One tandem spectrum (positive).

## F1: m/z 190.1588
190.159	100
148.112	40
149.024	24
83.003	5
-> Mass differences fit C3H6 to 148.112. Ion C13H20N+, likely [M+H]+ of C13H19N; structure open. Eluted at 470 s.

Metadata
Organism: Rattus
Instrument: Q Exactive
Preparation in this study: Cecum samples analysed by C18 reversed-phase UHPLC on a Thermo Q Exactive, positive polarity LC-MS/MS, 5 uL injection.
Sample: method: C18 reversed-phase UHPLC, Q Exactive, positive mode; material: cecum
Project: SEED - Rat Cecum
Accession: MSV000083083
